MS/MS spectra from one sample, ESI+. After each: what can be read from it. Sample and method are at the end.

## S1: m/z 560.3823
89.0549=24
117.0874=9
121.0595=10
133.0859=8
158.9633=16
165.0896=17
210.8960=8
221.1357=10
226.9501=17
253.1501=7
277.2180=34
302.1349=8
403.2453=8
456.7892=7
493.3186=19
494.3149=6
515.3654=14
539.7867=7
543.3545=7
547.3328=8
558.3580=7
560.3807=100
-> Ion formula probably C29H54NO9+. The call may need more than this one scan. Elutes at 14.1 min.

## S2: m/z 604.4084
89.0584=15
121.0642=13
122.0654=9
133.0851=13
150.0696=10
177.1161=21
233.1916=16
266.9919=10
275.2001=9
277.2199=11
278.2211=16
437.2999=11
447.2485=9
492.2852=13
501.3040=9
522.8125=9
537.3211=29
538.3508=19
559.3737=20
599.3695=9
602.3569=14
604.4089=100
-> Ion formula probably C28H62NO10S+. The call may need more than this one scan. Elutes at 13.9 min.

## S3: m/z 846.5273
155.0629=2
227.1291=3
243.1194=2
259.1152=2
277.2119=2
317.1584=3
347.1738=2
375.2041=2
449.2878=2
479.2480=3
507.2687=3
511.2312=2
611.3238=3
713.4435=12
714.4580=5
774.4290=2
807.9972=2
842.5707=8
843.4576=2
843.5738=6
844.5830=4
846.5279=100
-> Composition C36H80NO20+; not identified further. This ion alone may not settle the call. Elutes at 13.9 min.

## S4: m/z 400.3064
121.0589=10
129.0668=2
133.0827=12
147.0788=2
165.0870=9
170.9613=2
183.0994=2
184.0736=2
195.9752=2
209.1134=5
233.1857=6
265.9645=2
271.1532=100 <C14H23O5+ loss of C8H19N>
272.1579=7
277.2189=3
286.8213=2
330.9214=2
383.2798=50 <C22H39O5+ loss of NH3>
384.2852=6
385.2718=2
386.2860=2
400.3010=9 <C22H42NO5+ (precursor)>
-> Tentatively Triton X-45(n=4), CC(C)(C)CC(C)(C)c1ccc(OCCOCCOCCOCCO)cc1 (C22H38O5, [M+NH4]+). Class: Benzene and substituted derivatives. This scan alone may not settle the call. Elutes at 14.0 min.
Candidates for C22H38O5 [M+NH4]+, with the chance of each: Triton X-45(n=4), CC(C)(C)CC(C)(C)c1ccc(OCCOCCOCCOCCO)cc1: 52%; none of these: 48%

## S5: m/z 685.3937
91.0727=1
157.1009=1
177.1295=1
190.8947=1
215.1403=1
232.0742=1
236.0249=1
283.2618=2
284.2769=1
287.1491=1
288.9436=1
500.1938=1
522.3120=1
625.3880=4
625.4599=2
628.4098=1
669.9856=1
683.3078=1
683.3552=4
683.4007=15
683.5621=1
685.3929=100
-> Composition C34H62KO11+; not identified further. This ion alone may not settle the call. Elutes at 13.9 min.

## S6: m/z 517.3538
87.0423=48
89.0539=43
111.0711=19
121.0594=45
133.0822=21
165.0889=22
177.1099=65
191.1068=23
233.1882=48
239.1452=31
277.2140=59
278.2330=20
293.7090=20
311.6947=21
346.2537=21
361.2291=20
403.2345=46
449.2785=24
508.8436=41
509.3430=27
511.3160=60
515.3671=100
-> Ion formula probably C28H51O8+. The selected precursor is its M+2 isotope peak. Elutes at 13.8 min.

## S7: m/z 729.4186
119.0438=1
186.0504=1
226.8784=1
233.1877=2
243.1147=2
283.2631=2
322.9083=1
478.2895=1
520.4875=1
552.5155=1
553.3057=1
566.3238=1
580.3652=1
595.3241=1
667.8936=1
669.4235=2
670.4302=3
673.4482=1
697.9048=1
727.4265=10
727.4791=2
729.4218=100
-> Composition C36H66KO12+; not identified further. This ion alone may not settle the call. Elutes at 14.1 min.

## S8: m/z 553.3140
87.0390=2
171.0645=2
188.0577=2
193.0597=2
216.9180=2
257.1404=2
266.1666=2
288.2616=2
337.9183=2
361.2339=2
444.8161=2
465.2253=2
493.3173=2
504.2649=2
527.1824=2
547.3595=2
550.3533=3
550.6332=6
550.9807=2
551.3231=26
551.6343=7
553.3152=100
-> Ion formula probably C28H50KO8+. This ion alone may not settle the call. Elutes at 13.8 min.

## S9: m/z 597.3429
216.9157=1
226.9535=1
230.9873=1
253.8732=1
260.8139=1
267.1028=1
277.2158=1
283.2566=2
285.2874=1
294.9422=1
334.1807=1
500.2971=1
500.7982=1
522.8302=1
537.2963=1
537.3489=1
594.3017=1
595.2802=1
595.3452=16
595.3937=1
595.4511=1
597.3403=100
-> Ion formula probably C30H54KO9+. This ion alone may not settle the call. Elutes at 14.0 min.

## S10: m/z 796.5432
87.0394=3
89.0545=6
133.0813=8
147.0744=3
149.0921=2
177.1120=7
199.0962=2 <C10H15O4+>
209.1178=2 <C12H17O3+>
233.1888=17
234.1906=3
273.1328=2 <C13H21O6+>
277.2165=10 <C18H29O2+>
278.2214=2
309.1891=2 <C14H29O7+>
625.3936=7
626.3968=2
669.4335=2 <C33H65O13+ loss of C7H13NO>
779.5145=15 <C40H75O14+ loss of NH3>
780.4819=2
780.5368=2
794.5441=3
796.5432=100 <C40H78NO14+ (precursor)>
-> Tentatively Triton X-100.13, CC(C)(C)CC(C)(C)c1ccc(OCCOCCOCCOCCOCCOCCOCCOCCOCCOCCOCCOCCOCCO)cc1 or a related isomer (C40H74O14, [M+NH4]+). This scan alone may not settle the call. Elutes at 13.8 min.
Candidates for C40H74O14 [M+NH4]+, with the chance of each: Triton X-100.13, CC(C)(C)CC(C)(C)c1ccc(OCCOCCOCCOCCOCCOCCOCCOCCOCCOCCOCCOCCOCCO)cc1: 30%; CCCCCCCCc1ccc(OCCOCCOCCOCCOCCOCCOCCOCCOCCOCCOCCOCCOCCO)cc1: 12%; none of these: 58%

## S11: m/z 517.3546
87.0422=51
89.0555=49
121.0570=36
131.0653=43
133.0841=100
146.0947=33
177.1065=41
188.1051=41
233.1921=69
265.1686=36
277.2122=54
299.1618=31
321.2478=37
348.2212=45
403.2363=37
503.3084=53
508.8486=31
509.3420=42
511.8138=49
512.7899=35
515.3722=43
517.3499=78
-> Ion formula probably C28H51O8+. The selected precursor is its M+2 isotope peak. Elutes at 13.8 min.

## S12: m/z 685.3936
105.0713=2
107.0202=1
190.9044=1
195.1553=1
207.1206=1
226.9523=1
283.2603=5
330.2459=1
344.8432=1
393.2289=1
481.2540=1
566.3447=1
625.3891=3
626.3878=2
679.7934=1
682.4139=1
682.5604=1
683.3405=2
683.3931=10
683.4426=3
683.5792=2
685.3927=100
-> Composition C34H62KO11+; not identified further. This ion alone may not settle the call. Elutes at 13.9 min.

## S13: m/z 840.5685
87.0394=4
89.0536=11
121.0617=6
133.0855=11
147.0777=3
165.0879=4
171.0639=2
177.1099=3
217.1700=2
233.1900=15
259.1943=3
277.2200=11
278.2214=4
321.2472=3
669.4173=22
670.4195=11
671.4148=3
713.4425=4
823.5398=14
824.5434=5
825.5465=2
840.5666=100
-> Composition C42H82NO15+; not identified further. This scan alone may not settle the call. Elutes at 13.8 min.

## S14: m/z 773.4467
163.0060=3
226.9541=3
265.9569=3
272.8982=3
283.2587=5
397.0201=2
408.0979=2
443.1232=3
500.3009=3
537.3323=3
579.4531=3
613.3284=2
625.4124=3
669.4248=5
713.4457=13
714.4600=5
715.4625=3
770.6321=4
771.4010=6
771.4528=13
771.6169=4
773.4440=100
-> Ion formula probably C41H66NaO12+. This scan alone may not settle the call. Elutes at 13.9 min.

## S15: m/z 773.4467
81.0655=3
133.0769=3
198.8599=3
264.0587=3
283.2606=12 <C18H35O2+>
459.3219=3 <C30H44NaO2+>
477.2916=3 <C29H42NaO4+>
501.7949=3
537.3080=3 <C29H45O9+>
537.3385=4
566.3873=3
580.3443=3
613.3512=3
668.4131=4
669.4230=5 <C36H61O11+ loss of C5H5NaO>
713.4503=16
714.4476=6
715.4560=3
771.3849=3
771.4483=8
771.6270=6
773.4485=100 <C41H66NaO12+ (precursor)>
-> Ion formula probably C41H66NaO12+. This scan alone may not settle the call. Elutes at 13.9 min.
Candidates for C41H66O12 [M+Na]+, with the chance of each: alpha-Hederin, CC1OC(OC2C(OC3CCC4(C)C(CCC5(C)C4CC=C4C6CC(C)(C)CCC6(C(=O)O)CCC45C)C3(C)CO)OCC(O)C2O)C(O)C(O)C1O: 18%; Saponin PE, CC1(C)CCC2(C(=O)O)CCC3(C)C(=CCC4C5(C)CCC(OC6OCC(O)C(O)C6OC6OC(CO)C(O)C(O)C6O)C(C)(C)C5CCC43C)C2C1: 5%; CC1(C)CCC2(C(=O)O)CCC3(C)C(=CCC4C5(C)CCC(OC6OC(CO)C(O)C(O)C6OC6OCC(O)C(O)C6O)C(C)(C)C5CCC43C)C2C1: 4%; Pulchinenoside A, C=C(C)C1CCC2(C(=O)O)CCC3(C)C(CCC4C5(C)CCC(OC6OCC(O)C(O)C6OC6OC(C)C(O)C(O)C6O)C(C)(CO)C5CCC43C)C12: 3%; CC1OC(OC(=O)C23CCC(C)(C)CC2C2=CCC4C5(C)CCC(OC6OC(CO)C(O)C6O)C(C)(CO)C5CCC4(C)C2(C)CC3)C(O)C(O)C1O: 3%; none of these: 67%

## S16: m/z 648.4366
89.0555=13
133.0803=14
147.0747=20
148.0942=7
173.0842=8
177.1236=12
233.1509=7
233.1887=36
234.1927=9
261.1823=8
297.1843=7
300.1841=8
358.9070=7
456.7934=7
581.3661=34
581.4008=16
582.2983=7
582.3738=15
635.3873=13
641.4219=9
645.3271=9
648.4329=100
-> Ion formula probably C33H62NO11+. The call may need more than this one scan. Elutes at 14.1 min.

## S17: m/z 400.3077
89.0567=5
94.0724=3
121.0641=19
122.0725=2
133.0816=10
134.0856=3
137.1367=2
139.0675=2
149.0961=3
165.0893=16 <C10H13O2+>
183.0973=2
207.1370=2
209.1184=3
233.1890=12
271.1033=2
271.1544=100 <C14H23O5+ loss of C8H19N>
272.1579=11
277.2171=7
343.0424=3
383.2802=52 <C22H39O5+ loss of NH3>
384.2741=6 <C21H38NO5+ loss of CH4>
400.3060=6 <C22H42NO5+ (precursor)>
-> Tentatively Triton X-45(n=4), CC(C)(C)CC(C)(C)c1ccc(OCCOCCOCCOCCO)cc1 (C22H38O5, [M+NH4]+). Class: Benzene and substituted derivatives. Elutes at 13.9 min.
Candidates for C22H38O5 [M+NH4]+, with the chance of each: Triton X-45(n=4), CC(C)(C)CC(C)(C)c1ccc(OCCOCCOCCOCCO)cc1: 67%; CCCCCC(C)(C)c1ccc(OCCOCCOCCOCCO)cc1: 3%; none of these: 30%

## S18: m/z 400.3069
89.0550=10
119.0500=2
121.0613=14
130.9652=2
133.0851=9
165.0919=6 <C10H13O2+>
177.1112=1
209.1206=2
221.1386=2
233.1944=6
242.8410=2
271.1544=100 <C14H23O5+ loss of C8H19N>
272.1588=13
273.1602=3
273.1892=2
277.2205=4
383.0629=2
383.2158=2
383.2796=40 <C22H39O5+ loss of NH3>
384.2807=12
385.2883=3
400.3108=4
-> Tentatively Triton X-45(n=4), CC(C)(C)CC(C)(C)c1ccc(OCCOCCOCCOCCO)cc1 (C22H38O5, [M+NH4]+). Class: Benzene and substituted derivatives. Elutes at 13.9 min.
Candidates for C22H38O5 [M+NH4]+, with the chance of each: Triton X-45(n=4), CC(C)(C)CC(C)(C)c1ccc(OCCOCCOCCOCCO)cc1: 66%; CCCCCC(C)(C)c1ccc(OCCOCCOCCOCCO)cc1: 3%; none of these: 31%

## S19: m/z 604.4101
89.0567=6
115.0484=6
121.0686=13
131.0683=9 <C6H11O3+>
133.0824=8
133.1009=6 <C10H13+>
147.0771=8
159.0991=6
190.9009=6
209.1161=6 <C12H17O3+>
232.1293=7
233.1908=21
265.1648=12 <C12H25O6+>
277.2157=9 <C18H29O2+>
281.0987=6
315.1437=7
537.3390=27 <C27H53O8S+ loss of CH9NO2>
538.3353=8 <C26H52NO8S+ loss of C2H10O2>
547.1788=6
591.3477=12
598.3793=7
604.4030=100 <C28H62NO10S+ (precursor)>
-> Ion formula probably C28H62NO10S+. The call may need more than this one scan. Elutes at 13.9 min.

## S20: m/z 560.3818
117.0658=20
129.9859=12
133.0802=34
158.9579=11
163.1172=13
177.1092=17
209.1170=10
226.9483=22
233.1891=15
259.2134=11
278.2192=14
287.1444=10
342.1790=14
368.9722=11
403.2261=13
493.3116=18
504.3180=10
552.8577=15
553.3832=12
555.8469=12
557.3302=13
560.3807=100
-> Ion formula probably C29H54NO9+. The call may need more than this one scan. Much of the strong signal is not assigned to this ion. Elutes at 14.0 min.

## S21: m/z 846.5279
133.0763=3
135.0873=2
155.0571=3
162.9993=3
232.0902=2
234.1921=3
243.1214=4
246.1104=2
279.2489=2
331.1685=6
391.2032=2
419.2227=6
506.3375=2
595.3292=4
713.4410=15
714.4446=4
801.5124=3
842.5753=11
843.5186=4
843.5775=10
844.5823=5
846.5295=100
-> Composition C36H80NO20+; not identified further. This ion alone may not settle the call. Elutes at 13.8 min.

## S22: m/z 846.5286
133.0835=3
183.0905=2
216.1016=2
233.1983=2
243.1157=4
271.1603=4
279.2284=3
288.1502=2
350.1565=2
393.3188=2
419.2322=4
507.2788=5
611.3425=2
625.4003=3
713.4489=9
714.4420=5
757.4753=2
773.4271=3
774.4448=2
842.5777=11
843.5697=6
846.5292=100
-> Composition C36H80NO20+; not identified further. This ion alone may not settle the call. Elutes at 13.9 min.

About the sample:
Organism: Citrus sinensis
Acquired on: maXis 4G
Material: leaf
Extract: ethanol (100%)
Study: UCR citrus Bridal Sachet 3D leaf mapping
Keywords: citrus, orange, HLB, greening, leaf
MassIVE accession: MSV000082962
